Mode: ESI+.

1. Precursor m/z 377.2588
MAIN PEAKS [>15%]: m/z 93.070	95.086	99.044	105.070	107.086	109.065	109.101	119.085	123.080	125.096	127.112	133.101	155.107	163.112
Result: Formula candidates: C25H33N2O+ (score 0.42, explains 86%). By mass alone: 163.112 C11H15O+, 155.107 C9H15O2+, 133.101 C10H13+, 127.112 C8H15O+, 125.096 C8H13O+, 123.080 C8H11O+, 119.085 C9H11+, 109.101 C8H13+, 109.065 C7H9O+, 107.086 C8H11+, 105.070 C8H9+, 99.044 C5H7O2+, 95.086 C7H11+, 93.070 C7H9+. Retention 239 s.

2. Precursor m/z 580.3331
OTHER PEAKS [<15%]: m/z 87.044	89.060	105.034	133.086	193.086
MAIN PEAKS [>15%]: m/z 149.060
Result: Likely O=C(OCCOCCOCCOCCOCCOCCOCCOCCOCCOCCO)c1ccccc1 (C27H46O12, [M+NH4]+). Likely class: Benzene and substituted derivatives. (p = 0.71). Retention 239 s.
Fragment ions: 89.060 C4H9O2+; 105.034 C7H5O+ benzoyl; 133.086 C6H13O3+; 149.060 C9H9O2+
Chance of each structure for C27H46O12 [M+NH4]+: 71% O=C(OCCOCCOCCOCCOCCOCCOCCOCCOCCOCCO)c1ccccc1; 29% none of these

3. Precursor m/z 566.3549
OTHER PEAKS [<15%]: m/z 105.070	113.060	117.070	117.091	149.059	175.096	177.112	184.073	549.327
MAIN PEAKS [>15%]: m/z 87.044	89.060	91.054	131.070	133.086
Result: Likely OCCOCCOCCOCCOCCOCCOCCOCCOCCOCCOCc1ccccc1 (C27H48O11, [M+NH4]+). (p = 0.74). Retention 237 s.
Fragment ions: 87.044 C4H7O2+; 89.060 C4H9O2+; 91.054 C7H7+ benzyl/tropylium; 113.060 C6H9O2+; 117.070 C9H9+; 117.091 C6H13O2+; 131.070 C6H11O3+; 133.086 C6H13O3+; 175.096 C8H15O4+; 177.112 C8H17O4+; 549.327 C27H49O11+ (NH3 lost)
Chance of each structure for C27H48O11 [M+NH4]+: 74% OCCOCCOCCOCCOCCOCCOCCOCCOCCOCCOCc1ccccc1; 26% none of these

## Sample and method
Organism listed for the study: Homo sapiens
Mass spectrometer: Q Exactive
Study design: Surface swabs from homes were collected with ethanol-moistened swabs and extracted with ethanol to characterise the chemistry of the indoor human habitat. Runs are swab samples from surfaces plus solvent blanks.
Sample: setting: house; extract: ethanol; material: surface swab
Dataset: Homechem LCMS data
